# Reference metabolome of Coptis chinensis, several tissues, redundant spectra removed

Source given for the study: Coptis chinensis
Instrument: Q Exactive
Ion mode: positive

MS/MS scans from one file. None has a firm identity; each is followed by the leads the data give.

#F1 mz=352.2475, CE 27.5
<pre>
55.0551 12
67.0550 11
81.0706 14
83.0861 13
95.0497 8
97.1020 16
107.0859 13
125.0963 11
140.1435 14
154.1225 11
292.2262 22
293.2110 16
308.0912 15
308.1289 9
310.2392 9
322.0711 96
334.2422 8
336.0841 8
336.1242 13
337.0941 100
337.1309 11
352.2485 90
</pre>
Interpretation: Tentative composition C20H34NO4+.

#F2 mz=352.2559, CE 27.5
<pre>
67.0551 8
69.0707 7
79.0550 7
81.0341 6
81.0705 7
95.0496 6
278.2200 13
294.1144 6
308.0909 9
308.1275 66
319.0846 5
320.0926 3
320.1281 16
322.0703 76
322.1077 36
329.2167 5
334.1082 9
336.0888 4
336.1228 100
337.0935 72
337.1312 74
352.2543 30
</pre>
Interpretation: Fragments with one fitting formula: 95.0496 C6H7O+, 81.0705 C6H9+, 81.0341 C5H5O+.

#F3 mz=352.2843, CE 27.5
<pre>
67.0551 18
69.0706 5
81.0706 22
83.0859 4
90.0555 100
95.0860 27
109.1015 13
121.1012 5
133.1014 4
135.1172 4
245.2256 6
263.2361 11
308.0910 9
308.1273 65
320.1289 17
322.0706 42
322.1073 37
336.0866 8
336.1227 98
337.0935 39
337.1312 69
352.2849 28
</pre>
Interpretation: Ion formula C21H38NO3+; adduct and structure open.

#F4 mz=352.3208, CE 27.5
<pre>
55.0552 15 = C4H7+
67.0552 45 = C5H7+
69.0707 28 = C5H9+
81.0706 64 = C6H9+
83.0863 37 = C6H11+
93.0706 25 = C7H9+
95.0861 60 = C7H11+
97.1016 20 = C7H13+
107.0859 21 = C8H11+
109.1015 31 = C8H13+
121.1014 22 = C9H13+
135.1170 16 = C10H15+
308.0916 21
308.1279 66
322.0706 79
322.1076 33
335.2948 88 = C22H39O2+ (NH3 lost)
336.0858 16
336.1225 100
337.0935 80
337.1312 65
352.3212 80 = C22H42NO2+ precursor
</pre>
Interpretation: Tentative composition C22H42NO2+. (p = 0.87)

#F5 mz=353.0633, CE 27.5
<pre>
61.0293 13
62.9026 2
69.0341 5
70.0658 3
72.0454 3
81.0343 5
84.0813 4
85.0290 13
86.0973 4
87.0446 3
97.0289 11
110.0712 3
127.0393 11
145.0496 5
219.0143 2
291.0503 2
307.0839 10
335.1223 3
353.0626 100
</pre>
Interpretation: Fragments with one fitting formula: 127.0393 C6H7O3+, 110.0712 C5H8N3+, 97.0289 C5H5O2+, 87.0446 C4H7O2+, 85.0290 C4H5O2+, 84.0813 C5H10N+, 70.0658 C4H8N+, 69.0341 C4H5O+.

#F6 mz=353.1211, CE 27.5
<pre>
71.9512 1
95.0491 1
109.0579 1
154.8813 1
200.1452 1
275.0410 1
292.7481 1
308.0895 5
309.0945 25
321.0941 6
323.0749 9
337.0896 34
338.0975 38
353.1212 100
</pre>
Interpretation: Mass differences fit CH4O to 321.0941. Ranked ion formulas (unconfirmed): C15H22NaO8+ 0.38; C21H21O3S+ 0.21.

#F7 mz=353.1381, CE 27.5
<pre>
107.0496 17 = C7H7O+
131.0493 21 = C9H7O+
167.0706 35 = C9H11O3+
191.0702 65 = C11H11O3+
199.0754 11 = C13H11O2+
233.0959 38 = C17H13O+
257.0594 12
260.0826 14 = C18H12O2+•
261.0911 55 = C18H13O2+ (C3H8O3 lost)
274.0625 13 = C18H10O3+•
278.0932 22 = C18H14O3+•
289.0857 81 = C19H13O3+ (C2H8O2 lost)
290.0941 27 = C19H14O3+•
293.1184 16 = C19H17O3+ (C2H4O2 lost)
306.0874 27
309.1320 34
321.1108 83
323.1093 11
325.1427 15 = C20H21O4+ (CO lost)
337.1268 51
338.1368 32
353.1404 100 = C21H21O5+ precursor
</pre>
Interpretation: Ion formula C21H21O5+; adduct and structure open. (p = 1.00)

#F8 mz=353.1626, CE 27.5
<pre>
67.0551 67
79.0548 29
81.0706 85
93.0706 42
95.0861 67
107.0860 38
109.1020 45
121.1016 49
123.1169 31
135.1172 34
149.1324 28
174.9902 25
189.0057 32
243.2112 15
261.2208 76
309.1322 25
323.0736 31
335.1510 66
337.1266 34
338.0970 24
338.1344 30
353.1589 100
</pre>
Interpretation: Fragments with one fitting formula: 149.1324 C11H17+, 135.1172 C10H15+, 123.1169 C9H15+, 121.1016 C9H13+, 107.0860 C8H11+, 95.0861 C7H11+, 93.0706 C7H9+, 81.0706 C6H9+, 79.0548 C6H7+.

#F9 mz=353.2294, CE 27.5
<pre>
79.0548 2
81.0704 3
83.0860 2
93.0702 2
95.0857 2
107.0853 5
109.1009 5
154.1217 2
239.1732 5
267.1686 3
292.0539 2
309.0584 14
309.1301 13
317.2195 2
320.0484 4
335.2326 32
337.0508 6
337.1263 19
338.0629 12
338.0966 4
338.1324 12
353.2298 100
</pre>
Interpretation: Fragments with one fitting formula: 109.1009 C8H13+, 107.0853 C8H11+, 95.0857 C7H11+, 93.0702 C7H9+, 83.0860 C6H11+, 81.0704 C6H9+, 79.0548 C6H7+.

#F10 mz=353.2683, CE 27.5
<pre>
67.0551 84 = C5H7+
69.0707 22 = C5H9+
79.0549 48 = C6H7+
81.0706 100 = C6H9+
83.0863 26 = C6H11+
91.0547 28 = C7H7+
93.0704 77 = C7H9+
95.0861 90 = C7H11+
107.0860 57 = C8H11+
109.1016 42 = C8H13+
119.0857 20 = C9H11+
121.1015 88 = C9H13+
131.0855 30 = C10H11+
135.1169 51 = C10H15+
145.1009 20 = C11H13+
149.1326 28 = C11H17+
161.1334 19 = C12H17+
243.2104 34 = C18H27+
261.2216 69 = C18H29O+ (C3H8O3 lost)
319.2629 37
336.2897 88
353.2681 28 = C21H37O4+ precursor
</pre>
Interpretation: A weak lead: MG 18:3, C21H36O4, [M+H]+. (p = 0.56)

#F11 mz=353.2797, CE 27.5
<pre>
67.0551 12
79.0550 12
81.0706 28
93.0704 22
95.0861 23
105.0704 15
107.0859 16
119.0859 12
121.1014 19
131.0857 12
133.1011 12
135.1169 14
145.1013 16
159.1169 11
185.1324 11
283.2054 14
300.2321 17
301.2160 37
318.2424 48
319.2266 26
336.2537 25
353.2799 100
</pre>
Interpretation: Mass differences fit NH3 to 336.2537, H2O + NH3 to 318.2424. Fragments with one fitting formula: 159.1169 C12H15+, 145.1013 C11H13+, 135.1169 C10H15+, 133.1011 C10H13+, 131.0857 C10H11+, 121.1014 C9H13+, 119.0859 C9H11+, 107.0859 C8H11+, 105.0704 C8H9+, 95.0861 C7H11+, 93.0704 C7H9+, 81.0706 C6H9+.

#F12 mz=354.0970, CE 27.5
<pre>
190.0504 1 = C10H8NO3+
192.0667 1
225.0781 10 = C14H11NO2+•
239.0936 9 = C15H13NO2+•
257.0689 6 = C14H11NO4+•
267.0896 1
282.1125 2 = C17H16NO3+ (C2O3 lost)
294.0761 2 = C17H12NO4+ (C2H4O2 lost)
296.0561 4 = C16H10NO5+ (C3H6O lost)
308.0924 1 = C18H14NO4+ (CH2O2 lost)
310.0707 9 = C17H12NO5+ (C2H4O lost)
310.1074 12 = C18H16NO4+ (CO2 lost)
311.0790 6 = C17H13NO5+•
321.0660 1
321.0984 6
324.0493 4 = C17H10NO6+ (C2H6 lost)
324.0865 2 = C18H14NO5+ (CH2O lost)
326.1028 9 = C18H16NO5+ (CO lost)
338.0663 6 = C18H12NO6+ (CH4 lost)
339.0727 12 = C18H13NO6+•
339.1103 20
354.0968 100 = C19H16NO6+ precursor
</pre>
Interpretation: C19H16NO6+; most likely C19H15NO6 as [M+H]+. No structure assigned. (p = 0.84)

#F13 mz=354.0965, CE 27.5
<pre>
264.1024 1 = C17H14NO2+ (C2H2O4 lost)
278.0813 1 = C17H12NO3+ (C2H4O3 lost)
294.0753 2 = C17H12NO4+ (C2H4O2 lost)
296.0924 1 = C17H14NO4+ (C2H2O2 lost)
308.0915 6 = C18H14NO4+ (CH2O2 lost)
309.1006 1
321.0995 1
322.0702 1 = C18H12NO5+ (CH4O lost)
324.0876 1 = C18H14NO5+ (CH2O lost)
326.1023 1 = C18H16NO5+ (CO lost)
339.0729 3 = C18H13NO6+•
339.1102 3
354.0963 100 = C19H16NO6+ precursor
</pre>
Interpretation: C19H16NO6+; most likely C19H15NO6 as [M+H]+. No structure assigned. (p = 0.75)

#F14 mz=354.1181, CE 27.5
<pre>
192.0655 100 = C10H10NO3+
192.1013 6 = C11H14NO2+
354.1187 16 = C16H20NO8+ precursor
</pre>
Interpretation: C16H20NO8+; most likely C16H19NO8 as [M+H]+. No structure assigned. (p = 0.79).
Chance of each structure: 4-(2-amino-3-hydroxyphenyl)-4-oxobutanoic acid O-glucoside, Nc1c(OC2OC(CO)C(O)C(O)C2O)cccc1C(=O)CCC(=O)O as [M+H-H2O]+ 16%; NCc1cc(=O)oc2cc(OC3OC(CO)C(O)C(O)C3O)ccc12 as [M+H]+ 6%; O=C1CCC(=O)N1c1ccc(OC2OC(CO)C(O)C(O)C2O)cc1 as [M+H]+ 4%; other 74%

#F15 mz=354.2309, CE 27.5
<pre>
57.0708 6 = C4H9+
70.0659 7 = C4H8N+
71.0865 4 = C5H11+
88.0763 19 = C4H10NO+
102.0918 6 = C5H12NO+
106.0867 16 = C4H12NO2+
168.0326 4 = C4H10NO4S+
186.0433 4
256.2633 23 = C16H34NO+ (H2O4S lost)
274.2739 100 = C16H36NO2+ (SO3 lost)
324.0757 2
354.2307 68 = C16H36NO5S+ precursor
</pre>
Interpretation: C16H36NO5S+; most likely C16H35NO5S as [M+H]+. No structure assigned. Likely class: Organic sulfuric acids and derivatives. (p = 0.85).
Chance of each structure for C16H35NO5S [M+H]+: CCCCCCCCCCCCN(CCO)CCOS(=O)(=O)O (in silico) 14%; other 86%

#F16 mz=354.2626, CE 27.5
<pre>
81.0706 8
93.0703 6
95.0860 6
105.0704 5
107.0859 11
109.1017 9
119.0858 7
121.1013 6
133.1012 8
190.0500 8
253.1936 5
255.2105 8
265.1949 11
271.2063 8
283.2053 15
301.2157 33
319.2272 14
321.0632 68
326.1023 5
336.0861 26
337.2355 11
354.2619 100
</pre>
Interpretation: Mass differences fit NH3 to 337.2355. Fragments with one fitting formula: 133.1012 C10H13+, 121.1013 C9H13+, 119.0858 C9H11+, 109.1017 C8H13+, 107.0859 C8H11+, 105.0704 C8H9+, 95.0860 C7H11+, 93.0703 C7H9+.

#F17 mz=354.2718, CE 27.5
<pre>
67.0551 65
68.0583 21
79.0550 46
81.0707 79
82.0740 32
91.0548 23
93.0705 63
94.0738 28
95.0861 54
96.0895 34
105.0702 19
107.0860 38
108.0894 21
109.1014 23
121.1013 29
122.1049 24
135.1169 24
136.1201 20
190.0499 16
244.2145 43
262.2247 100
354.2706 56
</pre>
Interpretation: Fragments with one fitting formula: 135.1169 C10H15+, 121.1013 C9H13+, 109.1014 C8H13+, 107.0860 C8H11+, 105.0702 C8H9+, 95.0861 C7H11+, 93.0705 C7H9+, 91.0548 C7H7+.

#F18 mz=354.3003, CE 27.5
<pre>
57.0708 6 = C4H9+
70.0660 71 = C4H8N+
71.0864 4 = C5H11+
95.0861 2
116.0710 100 = C5H10NO2+
354.3001 35 = C21H40NO3+ precursor
</pre>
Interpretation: [M+H]+ of C21H39NO3; probably N-Palmitoyl proline, CCCCCCCCCCCCCCCC(=O)N1CCCC1C(=O)O or a near isomer. Likely class: Carboxylic acids and derivatives. (p = 0.78).
Chance of each structure for C21H39NO3 [M+H]+: N-Palmitoyl proline, CCCCCCCCCCCCCCCC(=O)N1CCCC1C(=O)O 78%; other 22%

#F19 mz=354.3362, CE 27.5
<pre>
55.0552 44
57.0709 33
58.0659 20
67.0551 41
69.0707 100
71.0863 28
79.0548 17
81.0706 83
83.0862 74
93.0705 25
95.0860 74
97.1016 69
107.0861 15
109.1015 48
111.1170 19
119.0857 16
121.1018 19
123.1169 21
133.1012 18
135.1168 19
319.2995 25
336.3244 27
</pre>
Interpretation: Mass differences fit H2O + NH3 to 319.2995. Fragments with one fitting formula: 135.1168 C10H15+, 133.1012 C10H13+, 123.1169 C9H15+, 121.1018 C9H13+, 119.0857 C9H11+, 111.1170 C8H15+, 109.1015 C8H13+, 107.0861 C8H11+, 97.1016 C7H13+, 95.0860 C7H11+, 93.0705 C7H9+, 83.0862 C6H11+, 81.0706 C6H9+, 79.0548 C6H7+.

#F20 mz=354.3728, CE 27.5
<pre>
71.0863 4 = C5H11+
83.0863 2 = C6H11+
88.0763 3 = C4H10NO+
144.0721 2
161.0458 2
190.0505 8
284.2953 27 = C18H38NO+ (C5H10 lost)
295.2632 8
354.3731 100 = C23H48NO+ precursor
</pre>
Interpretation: [M+H]+ of C23H47NO; probably amylamine-C18:0, CCCCCCCCCCCCCCCCCC(=O)NCCCCC or a near isomer. (p = 0.81).
Chance of each structure for C23H47NO [M+H]+: amylamine-C18:0, CCCCCCCCCCCCCCCCCC(=O)NCCCCC 20%; N-(3-methylbutyl)octadecanamide, CCCCCCCCCCCCCCCCCC(=O)NCCC(C)C 7%; other 73%

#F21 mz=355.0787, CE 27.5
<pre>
84.0814 9
99.0446 4
122.0604 2
130.0867 3
135.0442 8 = C8H7O2+
138.0632 2
139.0756 2
140.0788 3
145.0284 11 = C9H5O2+
147.1124 2
152.0704 3
163.0389 100 = C9H7O3+
204.0781 2
209.0447 2
309.0975 7
337.1424 3
338.1312 6
355.0817 11 = C17H16NaO7+ precursor
</pre>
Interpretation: Tentative composition C17H16NaO7+. (p = 0.72).
Chance of each structure for C17H16O7 [M+Na]+: O=C(C=Cc1ccc(O)c(O)c1)OCC(O)c1ccc(O)c(O)c1 (in silico) 14%; other 86%

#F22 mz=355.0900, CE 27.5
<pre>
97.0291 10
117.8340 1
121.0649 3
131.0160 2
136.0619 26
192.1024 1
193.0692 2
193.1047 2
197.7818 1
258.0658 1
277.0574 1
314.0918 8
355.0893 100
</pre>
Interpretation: Fragments with one fitting formula: 136.0619 C5H6N5+, 121.0649 C8H9O+, 97.0291 C5H5O2+.
